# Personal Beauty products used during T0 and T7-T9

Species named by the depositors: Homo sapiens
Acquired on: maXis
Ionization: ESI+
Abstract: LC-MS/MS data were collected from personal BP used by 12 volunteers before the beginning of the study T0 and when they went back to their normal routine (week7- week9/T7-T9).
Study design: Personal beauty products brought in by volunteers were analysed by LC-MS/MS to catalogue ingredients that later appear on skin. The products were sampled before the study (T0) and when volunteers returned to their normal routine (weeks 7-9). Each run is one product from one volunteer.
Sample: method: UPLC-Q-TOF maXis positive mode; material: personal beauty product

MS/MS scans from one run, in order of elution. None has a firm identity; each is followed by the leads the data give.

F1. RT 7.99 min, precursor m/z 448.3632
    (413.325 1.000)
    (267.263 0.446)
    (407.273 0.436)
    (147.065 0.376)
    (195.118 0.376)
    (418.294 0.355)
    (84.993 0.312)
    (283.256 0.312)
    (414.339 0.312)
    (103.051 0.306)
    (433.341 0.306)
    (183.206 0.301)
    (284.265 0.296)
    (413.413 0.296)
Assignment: Ion formula probably C24H50NO6+. Much of the strong signal is not assigned to this ion.

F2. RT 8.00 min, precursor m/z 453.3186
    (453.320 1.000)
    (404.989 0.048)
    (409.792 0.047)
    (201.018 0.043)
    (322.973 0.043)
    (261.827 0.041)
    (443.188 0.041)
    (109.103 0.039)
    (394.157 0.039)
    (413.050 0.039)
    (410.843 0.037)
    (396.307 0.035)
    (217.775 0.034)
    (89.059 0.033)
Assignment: Ion formula probably C24H46NaO6+. Another ion of the same compound would help confirm this.

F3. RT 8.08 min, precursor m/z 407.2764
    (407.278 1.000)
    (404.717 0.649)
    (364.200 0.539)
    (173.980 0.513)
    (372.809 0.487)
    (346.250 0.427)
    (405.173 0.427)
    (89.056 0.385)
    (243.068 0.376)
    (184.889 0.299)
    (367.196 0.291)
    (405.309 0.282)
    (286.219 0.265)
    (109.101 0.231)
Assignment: Ion formula probably C22H40NaO5+. Another ion of the same compound would help confirm this. Much of the strong signal is not assigned to this ion.

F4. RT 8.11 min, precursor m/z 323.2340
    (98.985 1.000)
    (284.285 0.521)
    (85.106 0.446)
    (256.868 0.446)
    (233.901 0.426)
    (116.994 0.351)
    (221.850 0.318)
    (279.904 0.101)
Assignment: Ion formula probably C16H36O4P+. Much of the strong signal is not assigned to this ion.

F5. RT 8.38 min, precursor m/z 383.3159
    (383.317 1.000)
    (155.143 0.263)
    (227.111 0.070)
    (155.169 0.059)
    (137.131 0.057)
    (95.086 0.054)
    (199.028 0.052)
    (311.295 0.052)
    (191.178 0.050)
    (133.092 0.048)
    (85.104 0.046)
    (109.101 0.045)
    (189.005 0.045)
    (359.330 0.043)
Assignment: Ion formula probably C23H43O4+.

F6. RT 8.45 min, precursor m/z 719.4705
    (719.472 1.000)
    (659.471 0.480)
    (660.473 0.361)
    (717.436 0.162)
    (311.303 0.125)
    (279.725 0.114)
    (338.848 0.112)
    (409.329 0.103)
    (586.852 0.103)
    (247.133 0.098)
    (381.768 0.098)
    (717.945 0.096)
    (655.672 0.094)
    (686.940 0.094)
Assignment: Ion formula probably C36H72KO11+. Another ion of the same compound would help confirm this.

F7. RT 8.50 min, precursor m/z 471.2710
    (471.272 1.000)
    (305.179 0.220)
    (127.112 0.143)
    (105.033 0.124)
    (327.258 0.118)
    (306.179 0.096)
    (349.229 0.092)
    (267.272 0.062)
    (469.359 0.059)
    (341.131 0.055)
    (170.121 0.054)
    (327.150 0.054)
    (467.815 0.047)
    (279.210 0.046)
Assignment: Ion formula probably C26H40NaO6+. Another ion of the same compound would help confirm this.

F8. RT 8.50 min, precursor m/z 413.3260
    (267.267 1.000) C18H35O+
    (411.308 0.397)
    (268.270 0.375)
    (109.102 0.364) C8H13+
    (413.324 0.362) C24H45O5+ precursor
    (411.364 0.140)
    (95.086 0.120) C7H11+
    (129.058 0.116)
    (83.084 0.110) C6H11+
    (152.150 0.110)
    (285.279 0.107) C18H37O2+
    (249.253 0.105)
    (127.146 0.101)
    (137.133 0.097) C10H17+
Assignment: Ion formula probably C24H45O5+.

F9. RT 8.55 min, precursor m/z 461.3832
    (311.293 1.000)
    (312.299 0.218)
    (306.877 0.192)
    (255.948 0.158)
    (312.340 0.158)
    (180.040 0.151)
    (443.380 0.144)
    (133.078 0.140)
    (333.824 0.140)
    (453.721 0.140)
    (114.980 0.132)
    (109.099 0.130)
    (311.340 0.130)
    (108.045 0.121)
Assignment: Ion formula probably C26H53O6+. Another ion of the same compound would help confirm this. Much of the strong signal is not assigned to this ion.

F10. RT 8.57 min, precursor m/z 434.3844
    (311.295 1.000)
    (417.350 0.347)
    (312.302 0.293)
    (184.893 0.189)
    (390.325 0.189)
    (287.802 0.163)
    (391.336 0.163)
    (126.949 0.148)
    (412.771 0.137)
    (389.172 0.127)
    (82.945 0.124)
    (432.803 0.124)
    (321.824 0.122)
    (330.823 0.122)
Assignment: Ion formula probably C24H52NO5+. Another ion of the same compound would help confirm this. Much of the strong signal is not assigned to this ion.

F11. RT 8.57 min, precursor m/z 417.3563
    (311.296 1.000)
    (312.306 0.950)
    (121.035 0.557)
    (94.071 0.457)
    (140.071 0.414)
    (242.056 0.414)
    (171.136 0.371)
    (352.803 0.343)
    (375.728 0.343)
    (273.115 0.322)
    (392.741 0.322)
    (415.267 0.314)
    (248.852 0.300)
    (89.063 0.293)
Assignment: Composition C24H49O5+; not identified further. A better scan would help confirm this. Much of the strong signal is not assigned to this ion.

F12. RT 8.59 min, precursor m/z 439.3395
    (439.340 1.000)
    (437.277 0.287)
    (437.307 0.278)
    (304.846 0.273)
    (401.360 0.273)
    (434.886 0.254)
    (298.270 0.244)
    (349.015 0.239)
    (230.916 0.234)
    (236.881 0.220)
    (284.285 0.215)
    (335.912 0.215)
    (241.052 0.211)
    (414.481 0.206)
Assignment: Composition C24H48NaO5+; not identified further. Another ion of the same compound would help confirm this. Much of the strong signal is not assigned to this ion.

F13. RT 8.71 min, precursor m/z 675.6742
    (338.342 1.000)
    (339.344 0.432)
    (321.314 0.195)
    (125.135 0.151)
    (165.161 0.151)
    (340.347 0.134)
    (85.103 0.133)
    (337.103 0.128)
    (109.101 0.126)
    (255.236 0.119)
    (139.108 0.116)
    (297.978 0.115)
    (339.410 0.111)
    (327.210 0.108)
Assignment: Ion formula probably C44H87N2O2+. Another ion of the same compound would help confirm this.

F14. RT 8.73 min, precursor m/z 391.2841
    (149.023 1.000) C8H5O3+
    (150.025 0.343)
    (184.887 0.264)
    (167.034 0.203) C8H7O4+
    (81.071 0.140) C6H9+
    (128.836 0.130)
    (167.055 0.120)
    (349.283 0.118)
    (289.180 0.114) C18H25O3+
    (185.894 0.107)
    (150.047 0.105)
    (220.860 0.095)
    (113.131 0.091) C8H17+
    (168.036 0.089)
Assignment: Ion C24H39O4+, likely [M+H]+ of C24H38O4; structure open.

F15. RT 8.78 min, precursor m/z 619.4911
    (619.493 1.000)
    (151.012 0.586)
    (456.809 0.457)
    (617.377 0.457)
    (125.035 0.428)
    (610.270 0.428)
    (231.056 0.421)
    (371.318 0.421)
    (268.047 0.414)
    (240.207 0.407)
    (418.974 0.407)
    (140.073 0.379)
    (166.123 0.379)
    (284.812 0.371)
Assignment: Ion formula probably C36H68NaO6+. Another ion of the same compound would help confirm this. Much of the strong signal is not assigned to this ion.
